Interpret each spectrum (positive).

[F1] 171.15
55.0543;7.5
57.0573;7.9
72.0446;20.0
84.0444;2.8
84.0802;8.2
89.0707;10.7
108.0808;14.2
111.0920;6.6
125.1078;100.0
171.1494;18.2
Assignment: Small ions: 125.1078 C7H13N2+, 111.0920 C6H11N2+, 89.0707 C3H9N2O+, 84.0802 C5H10N+, 72.0446 C3H6NO+, 55.0543 C4H7+. Retention 770 s.

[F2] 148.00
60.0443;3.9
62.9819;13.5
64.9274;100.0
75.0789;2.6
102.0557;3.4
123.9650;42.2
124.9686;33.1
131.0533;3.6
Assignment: Reads as inorganic or metal-containing ion. Retention 767 s.

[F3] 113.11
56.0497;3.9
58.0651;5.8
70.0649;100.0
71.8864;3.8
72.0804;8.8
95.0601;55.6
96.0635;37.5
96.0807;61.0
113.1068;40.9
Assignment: Not annotated. Retention 733 s.

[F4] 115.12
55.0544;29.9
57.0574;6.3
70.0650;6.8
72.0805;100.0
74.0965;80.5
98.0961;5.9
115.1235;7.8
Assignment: No confident match or formula. Retention 758 s.

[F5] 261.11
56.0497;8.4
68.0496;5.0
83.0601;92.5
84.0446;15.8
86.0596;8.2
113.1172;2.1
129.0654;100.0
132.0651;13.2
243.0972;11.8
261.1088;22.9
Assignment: Small ions: 129.0654 C5H9N2O2+, 86.0596 C4H8NO+, 84.0446 C4H6NO+, 83.0601 C4H7N2+, 68.0496 C4H6N+, 56.0497 C3H6N+. Possible markers: 84.0446 (glutamate or glutamine fragment). Retention 739 s.

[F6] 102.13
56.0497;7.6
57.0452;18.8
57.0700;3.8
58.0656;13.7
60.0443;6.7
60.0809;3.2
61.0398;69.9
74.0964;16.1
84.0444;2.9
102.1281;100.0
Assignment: Small ions: 58.0656 C3H8N+. Retention 746 s.

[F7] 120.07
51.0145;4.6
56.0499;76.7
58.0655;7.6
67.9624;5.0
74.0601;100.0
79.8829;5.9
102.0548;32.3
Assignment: Small ions: 58.0655 C3H8N+. Retention 757 s.

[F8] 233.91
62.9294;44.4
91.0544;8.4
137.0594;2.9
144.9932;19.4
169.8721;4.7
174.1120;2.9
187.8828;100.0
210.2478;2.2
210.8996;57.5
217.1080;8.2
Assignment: Reads as inorganic or metal-containing ion. Retention 760 s.

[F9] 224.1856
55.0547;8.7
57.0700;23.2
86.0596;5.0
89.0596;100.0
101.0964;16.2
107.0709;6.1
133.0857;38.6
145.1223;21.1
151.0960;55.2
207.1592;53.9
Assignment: No annotation. Retention 755 s.

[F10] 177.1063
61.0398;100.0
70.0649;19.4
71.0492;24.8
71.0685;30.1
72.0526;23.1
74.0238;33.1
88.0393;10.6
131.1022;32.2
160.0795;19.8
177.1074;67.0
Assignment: Likely formula C6H13N3O3 ([M+H]+, ion C6H14N3O3+). What was isolated is the M+1 isotope of that ion. Retention 765 s.

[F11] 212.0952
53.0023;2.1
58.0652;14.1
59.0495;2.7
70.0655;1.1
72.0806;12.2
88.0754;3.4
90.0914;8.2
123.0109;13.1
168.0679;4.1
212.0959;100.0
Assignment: Small ions: 90.0914 C4H12NO+, 88.0754 C4H10NO+, 72.0806 C4H10N+, 70.0655 C4H8N+, 59.0495 C3H7O+, 58.0652 C3H8N+. Retention 741 s.

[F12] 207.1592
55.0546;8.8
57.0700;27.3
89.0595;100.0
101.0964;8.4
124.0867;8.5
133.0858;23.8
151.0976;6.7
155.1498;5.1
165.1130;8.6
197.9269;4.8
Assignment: Small ions: 165.1130 C8H13N4+, 151.0976 C7H11N4+, 133.0858 C6H13O3+, 124.0867 C6H10N3+, 101.0964 C6H13O+, 89.0595 C4H9O2+, 57.0700 C4H9+. Possible markers: 133.0858 (polyethylene glycol unit), 89.0595 (polyethylene glycol unit). Retention 765 s.

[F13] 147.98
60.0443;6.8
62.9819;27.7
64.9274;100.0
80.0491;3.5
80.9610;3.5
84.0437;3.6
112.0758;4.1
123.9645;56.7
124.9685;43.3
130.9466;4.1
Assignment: Reads as inorganic or metal-containing ion. Retention 772 s.

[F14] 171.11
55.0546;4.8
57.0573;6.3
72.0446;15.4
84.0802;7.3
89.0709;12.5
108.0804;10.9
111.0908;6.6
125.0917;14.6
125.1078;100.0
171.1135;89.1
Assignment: Small ions: 89.0709 C3H9N2O+. Retention 773 s.

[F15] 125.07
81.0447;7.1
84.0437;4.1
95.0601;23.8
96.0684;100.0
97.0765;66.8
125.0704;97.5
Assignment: Small ions: 97.0765 C5H9N2+, 95.0601 C5H7N2+, 81.0447 C4H5N2+. Retention 753 s.

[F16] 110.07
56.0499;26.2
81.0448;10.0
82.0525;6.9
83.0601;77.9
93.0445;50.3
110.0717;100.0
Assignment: Small ions: 93.0445 C5H5N2+, 83.0601 C4H7N2+, 81.0448 C4H5N2+, 56.0499 C3H6N+. Retention 735 s.

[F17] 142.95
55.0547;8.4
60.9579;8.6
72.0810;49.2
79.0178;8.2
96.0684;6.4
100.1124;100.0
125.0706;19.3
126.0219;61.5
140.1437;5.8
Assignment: Unassigned. Retention 759 s.

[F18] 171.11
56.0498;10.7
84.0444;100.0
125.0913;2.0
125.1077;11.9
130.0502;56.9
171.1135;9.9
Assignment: Not annotated. Retention 740 s.

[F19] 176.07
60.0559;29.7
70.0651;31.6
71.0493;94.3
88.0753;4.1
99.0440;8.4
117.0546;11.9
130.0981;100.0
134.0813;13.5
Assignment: Small ions: 99.0440 C5H7O2+, 71.0493 C4H7O+, 70.0651 C4H8N+. Possible markers: 70.0651 (proline immonium). Retention 755 s.

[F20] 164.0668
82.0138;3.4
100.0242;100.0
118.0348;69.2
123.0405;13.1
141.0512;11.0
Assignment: Reads as magnesium adduct ion (MgC6H10N3O+). Retention 749 s.

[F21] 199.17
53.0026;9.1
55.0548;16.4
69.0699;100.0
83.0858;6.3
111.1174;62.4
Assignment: Small ions: 83.0858 C6H11+, 69.0699 C5H9+, 55.0548 C4H7+. Retention 736 s.

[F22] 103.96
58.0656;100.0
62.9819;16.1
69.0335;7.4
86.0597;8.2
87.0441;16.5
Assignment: Unknown. Retention 762 s.

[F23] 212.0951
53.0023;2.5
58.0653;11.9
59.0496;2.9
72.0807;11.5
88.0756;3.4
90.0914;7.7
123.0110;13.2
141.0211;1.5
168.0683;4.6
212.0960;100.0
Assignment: Small ions: 90.0914 C4H12NO+, 88.0756 C4H10NO+, 72.0807 C4H10N+, 59.0496 C3H7O+, 58.0653 C3H8N+. Retention 758 s.

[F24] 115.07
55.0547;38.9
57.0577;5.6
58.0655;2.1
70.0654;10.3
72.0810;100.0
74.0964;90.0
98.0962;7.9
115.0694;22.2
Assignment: Unassigned. Retention 742 s.

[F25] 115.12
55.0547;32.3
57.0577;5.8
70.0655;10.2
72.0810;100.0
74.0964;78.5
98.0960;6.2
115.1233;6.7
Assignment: Unassigned. Retention 743 s.

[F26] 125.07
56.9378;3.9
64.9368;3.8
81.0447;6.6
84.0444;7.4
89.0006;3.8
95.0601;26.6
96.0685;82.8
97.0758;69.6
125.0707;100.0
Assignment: Small ions: 97.0758 C5H9N2+, 95.0601 C5H7N2+, 84.0444 C4H6NO+, 81.0447 C4H5N2+. Retention 770 s.

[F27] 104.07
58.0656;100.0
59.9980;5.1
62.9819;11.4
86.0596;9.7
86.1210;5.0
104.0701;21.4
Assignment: Small ions: 86.0596 C4H8NO+, 58.0656 C3H8N+. Retention 766 s.

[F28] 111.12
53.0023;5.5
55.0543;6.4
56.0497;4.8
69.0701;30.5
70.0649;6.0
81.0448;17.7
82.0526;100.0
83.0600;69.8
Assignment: Unknown. Retention 745 s.

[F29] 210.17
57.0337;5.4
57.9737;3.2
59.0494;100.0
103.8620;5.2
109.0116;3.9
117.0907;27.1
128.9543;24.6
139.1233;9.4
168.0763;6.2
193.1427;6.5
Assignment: Small ions: 139.1233 C8H15N2+. Retention 761 s.

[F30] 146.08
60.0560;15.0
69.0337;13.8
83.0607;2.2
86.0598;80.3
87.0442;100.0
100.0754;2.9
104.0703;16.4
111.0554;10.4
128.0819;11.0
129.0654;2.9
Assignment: Small ions: 104.0703 C4H10NO2+, 87.0442 C4H7O2+, 86.0598 C4H8NO+, 69.0337 C4H5O+. Retention 748 s.

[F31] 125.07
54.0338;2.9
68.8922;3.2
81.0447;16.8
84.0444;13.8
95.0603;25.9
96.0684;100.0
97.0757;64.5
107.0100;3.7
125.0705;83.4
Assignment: Small ions: 97.0757 C5H9N2+, 95.0603 C5H7N2+, 84.0444 C4H6NO+, 81.0447 C4H5N2+. Retention 736 s.

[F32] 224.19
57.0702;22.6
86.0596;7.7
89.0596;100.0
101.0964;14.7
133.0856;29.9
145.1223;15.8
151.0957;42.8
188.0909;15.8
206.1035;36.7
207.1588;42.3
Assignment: No confident match or formula. Retention 738 s.

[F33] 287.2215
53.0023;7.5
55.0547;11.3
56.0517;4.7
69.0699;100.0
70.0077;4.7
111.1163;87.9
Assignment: Small ions: 111.1163 C8H15+, 69.0699 C5H9+, 55.0547 C4H7+. Retention 757 s.

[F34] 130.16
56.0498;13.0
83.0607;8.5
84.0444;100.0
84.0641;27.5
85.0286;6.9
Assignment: Unassigned. Retention 739 s.

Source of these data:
Sample origin: Homo sapiens
Mass spectrometer: Q Exactive
Sample: clinical group: resistant hypertension patients; extract: chloroform/methanol/water (1:3:1); method: pHILIC, Q Exactive, positive mode MS/MS; material: urine; smoking: NonSmoker
Title: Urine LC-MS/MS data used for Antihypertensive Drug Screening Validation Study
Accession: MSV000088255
